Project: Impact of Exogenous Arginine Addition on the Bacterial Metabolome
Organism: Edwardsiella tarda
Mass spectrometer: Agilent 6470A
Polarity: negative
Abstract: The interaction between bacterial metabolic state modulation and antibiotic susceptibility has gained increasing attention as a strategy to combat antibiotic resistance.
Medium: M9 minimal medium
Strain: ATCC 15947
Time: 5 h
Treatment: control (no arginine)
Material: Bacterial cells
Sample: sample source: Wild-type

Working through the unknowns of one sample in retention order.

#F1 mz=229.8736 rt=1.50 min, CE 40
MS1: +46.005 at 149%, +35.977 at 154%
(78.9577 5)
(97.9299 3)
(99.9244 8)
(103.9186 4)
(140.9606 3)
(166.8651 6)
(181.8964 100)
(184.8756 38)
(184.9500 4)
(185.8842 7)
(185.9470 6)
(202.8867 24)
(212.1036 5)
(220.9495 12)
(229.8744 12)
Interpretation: Reads as inorganic or metal-containing ion. (p = 0.80)

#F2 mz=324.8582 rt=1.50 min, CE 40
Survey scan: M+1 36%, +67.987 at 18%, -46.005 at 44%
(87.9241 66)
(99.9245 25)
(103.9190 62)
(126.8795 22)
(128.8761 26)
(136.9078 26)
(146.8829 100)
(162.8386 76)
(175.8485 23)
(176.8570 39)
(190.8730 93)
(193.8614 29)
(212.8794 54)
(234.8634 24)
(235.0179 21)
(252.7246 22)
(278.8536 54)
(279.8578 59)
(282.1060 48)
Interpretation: Reads as inorganic or metal-containing ion. (p = 0.80)

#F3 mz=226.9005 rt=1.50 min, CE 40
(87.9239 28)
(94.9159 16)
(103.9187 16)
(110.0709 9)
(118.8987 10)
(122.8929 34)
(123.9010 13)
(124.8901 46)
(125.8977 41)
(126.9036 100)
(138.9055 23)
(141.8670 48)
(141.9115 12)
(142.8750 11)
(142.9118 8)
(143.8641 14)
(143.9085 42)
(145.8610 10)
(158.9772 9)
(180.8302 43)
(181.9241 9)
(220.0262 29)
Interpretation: Reads as inorganic or metal-containing ion. (p = 0.80) The spectrum may be mixed.

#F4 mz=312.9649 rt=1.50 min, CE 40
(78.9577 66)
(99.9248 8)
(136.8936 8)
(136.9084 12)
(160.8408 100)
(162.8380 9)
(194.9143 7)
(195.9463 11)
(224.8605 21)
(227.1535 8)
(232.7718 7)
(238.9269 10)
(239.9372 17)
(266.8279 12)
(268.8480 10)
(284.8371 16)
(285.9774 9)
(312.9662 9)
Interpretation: Reads as inorganic or metal-containing ion. (p = 0.80) The spectrum may be mixed.

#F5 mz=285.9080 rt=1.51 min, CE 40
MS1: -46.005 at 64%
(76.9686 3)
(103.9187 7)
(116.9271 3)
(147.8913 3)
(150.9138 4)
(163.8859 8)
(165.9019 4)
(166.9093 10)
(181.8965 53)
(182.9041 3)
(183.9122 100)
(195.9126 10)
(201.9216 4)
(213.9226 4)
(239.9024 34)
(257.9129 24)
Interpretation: Reads as inorganic or metal-containing ion. (p = 0.80)

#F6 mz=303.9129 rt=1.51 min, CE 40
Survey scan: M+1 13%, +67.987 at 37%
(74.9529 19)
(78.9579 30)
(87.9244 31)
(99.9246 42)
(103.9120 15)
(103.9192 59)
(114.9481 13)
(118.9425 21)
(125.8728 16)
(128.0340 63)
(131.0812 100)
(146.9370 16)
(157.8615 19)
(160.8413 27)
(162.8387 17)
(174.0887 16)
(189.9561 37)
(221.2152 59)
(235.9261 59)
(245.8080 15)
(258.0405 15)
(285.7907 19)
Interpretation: Reads as inorganic or metal-containing ion. (p = 0.80)

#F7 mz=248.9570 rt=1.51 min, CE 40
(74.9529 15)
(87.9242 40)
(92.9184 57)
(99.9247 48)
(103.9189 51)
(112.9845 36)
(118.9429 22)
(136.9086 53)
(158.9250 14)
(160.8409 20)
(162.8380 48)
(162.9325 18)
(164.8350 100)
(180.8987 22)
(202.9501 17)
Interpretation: Reads as inorganic or metal-containing ion. (p = 0.80) The spectrum may be mixed.

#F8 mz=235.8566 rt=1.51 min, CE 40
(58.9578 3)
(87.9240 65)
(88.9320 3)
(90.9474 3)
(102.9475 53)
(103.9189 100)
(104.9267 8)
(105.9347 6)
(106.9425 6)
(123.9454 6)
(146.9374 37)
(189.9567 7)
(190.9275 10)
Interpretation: Reads as inorganic or metal-containing ion. (p = 0.80) The spectrum may be mixed.

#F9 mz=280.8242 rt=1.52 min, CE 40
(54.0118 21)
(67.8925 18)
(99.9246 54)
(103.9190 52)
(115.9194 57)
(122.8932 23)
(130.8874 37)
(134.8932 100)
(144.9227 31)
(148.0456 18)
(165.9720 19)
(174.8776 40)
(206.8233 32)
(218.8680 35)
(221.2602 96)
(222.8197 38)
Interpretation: Reads as inorganic or metal-containing ion. (p = 0.80) The spectrum may be mixed.

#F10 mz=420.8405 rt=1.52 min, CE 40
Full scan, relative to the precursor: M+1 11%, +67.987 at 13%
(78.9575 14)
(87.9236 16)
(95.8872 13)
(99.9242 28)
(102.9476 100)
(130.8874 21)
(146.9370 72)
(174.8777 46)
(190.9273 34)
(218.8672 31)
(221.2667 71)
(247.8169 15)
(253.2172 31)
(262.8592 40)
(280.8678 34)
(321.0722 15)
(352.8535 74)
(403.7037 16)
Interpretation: Reads as inorganic or metal-containing ion. (p = 0.80)

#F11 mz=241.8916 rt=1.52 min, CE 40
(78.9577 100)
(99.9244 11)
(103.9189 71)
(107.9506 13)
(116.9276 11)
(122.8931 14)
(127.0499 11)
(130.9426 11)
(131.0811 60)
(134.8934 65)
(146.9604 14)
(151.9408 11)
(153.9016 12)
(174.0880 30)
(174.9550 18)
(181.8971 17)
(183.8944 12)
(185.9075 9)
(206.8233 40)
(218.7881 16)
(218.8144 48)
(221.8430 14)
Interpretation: Reads as inorganic or metal-containing ion. (p = 0.80) The spectrum may be mixed.

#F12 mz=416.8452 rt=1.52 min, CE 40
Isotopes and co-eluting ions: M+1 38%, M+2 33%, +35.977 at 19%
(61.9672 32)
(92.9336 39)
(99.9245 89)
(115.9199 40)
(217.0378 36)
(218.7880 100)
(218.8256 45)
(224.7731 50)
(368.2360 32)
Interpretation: Reads as inorganic or metal-containing ion. (p = 0.65)

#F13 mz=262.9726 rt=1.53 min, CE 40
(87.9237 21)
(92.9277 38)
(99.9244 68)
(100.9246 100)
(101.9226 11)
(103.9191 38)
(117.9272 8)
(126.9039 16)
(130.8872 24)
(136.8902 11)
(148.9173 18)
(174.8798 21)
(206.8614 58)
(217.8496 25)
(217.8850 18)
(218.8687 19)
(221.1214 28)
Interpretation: Reads as inorganic or metal-containing ion. (p = 0.65) The spectrum may be mixed.

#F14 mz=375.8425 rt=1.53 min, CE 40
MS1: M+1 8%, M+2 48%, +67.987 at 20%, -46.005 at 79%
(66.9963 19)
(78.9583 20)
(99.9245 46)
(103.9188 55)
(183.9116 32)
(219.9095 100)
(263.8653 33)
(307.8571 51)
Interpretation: Reads as inorganic or metal-containing ion. (p = 0.65)

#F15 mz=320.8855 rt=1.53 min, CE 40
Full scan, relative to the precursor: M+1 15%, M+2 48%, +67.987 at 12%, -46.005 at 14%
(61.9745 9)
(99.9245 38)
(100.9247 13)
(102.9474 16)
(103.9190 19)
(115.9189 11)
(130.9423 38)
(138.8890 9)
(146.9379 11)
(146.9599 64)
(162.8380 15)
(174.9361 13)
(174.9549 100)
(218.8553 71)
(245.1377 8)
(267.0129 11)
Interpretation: Reads as inorganic or metal-containing ion. (p = 0.80)

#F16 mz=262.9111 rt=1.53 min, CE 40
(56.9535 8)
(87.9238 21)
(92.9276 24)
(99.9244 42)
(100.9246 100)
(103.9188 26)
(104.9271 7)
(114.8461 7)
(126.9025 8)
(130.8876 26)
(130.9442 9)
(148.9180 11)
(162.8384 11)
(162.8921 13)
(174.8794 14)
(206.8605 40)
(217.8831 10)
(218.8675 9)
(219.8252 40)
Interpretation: Reads as inorganic or metal-containing ion. (p = 0.80) The spectrum may be mixed.

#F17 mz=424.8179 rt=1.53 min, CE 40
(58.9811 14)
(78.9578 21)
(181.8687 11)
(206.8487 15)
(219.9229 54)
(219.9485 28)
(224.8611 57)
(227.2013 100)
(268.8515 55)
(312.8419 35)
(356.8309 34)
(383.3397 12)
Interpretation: Reads as inorganic or metal-containing ion. (p = 0.80) The spectrum may be mixed.

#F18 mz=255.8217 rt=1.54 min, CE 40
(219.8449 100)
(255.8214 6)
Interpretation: Reads as inorganic or metal-containing ion. (p = 0.80)

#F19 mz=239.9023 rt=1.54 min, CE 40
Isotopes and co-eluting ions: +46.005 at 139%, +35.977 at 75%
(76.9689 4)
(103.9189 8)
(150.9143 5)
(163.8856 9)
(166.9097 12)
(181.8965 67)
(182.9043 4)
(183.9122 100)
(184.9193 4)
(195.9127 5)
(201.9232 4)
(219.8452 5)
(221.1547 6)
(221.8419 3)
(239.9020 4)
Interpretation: Reads as inorganic or metal-containing ion. (p = 0.80)

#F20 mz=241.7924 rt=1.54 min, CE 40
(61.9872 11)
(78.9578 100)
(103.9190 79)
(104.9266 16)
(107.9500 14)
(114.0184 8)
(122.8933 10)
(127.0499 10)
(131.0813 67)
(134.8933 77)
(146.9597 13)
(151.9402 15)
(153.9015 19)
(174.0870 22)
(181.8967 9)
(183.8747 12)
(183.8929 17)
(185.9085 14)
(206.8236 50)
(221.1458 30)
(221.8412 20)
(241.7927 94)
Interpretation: Reads as inorganic or metal-containing ion. (p = 0.65) The spectrum may be mixed.

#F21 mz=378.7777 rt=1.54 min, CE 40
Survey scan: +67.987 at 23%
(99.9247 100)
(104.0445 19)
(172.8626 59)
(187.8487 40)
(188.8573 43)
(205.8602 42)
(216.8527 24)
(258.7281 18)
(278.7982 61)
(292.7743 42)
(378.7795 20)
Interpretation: Reads as inorganic or metal-containing ion. (p = 0.80)

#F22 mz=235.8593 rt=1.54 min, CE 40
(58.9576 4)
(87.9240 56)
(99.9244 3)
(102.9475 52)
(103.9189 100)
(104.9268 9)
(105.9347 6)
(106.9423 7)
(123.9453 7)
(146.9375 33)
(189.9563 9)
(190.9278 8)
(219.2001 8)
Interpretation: Reads as inorganic or metal-containing ion. (p = 0.80) The spectrum may be mixed.
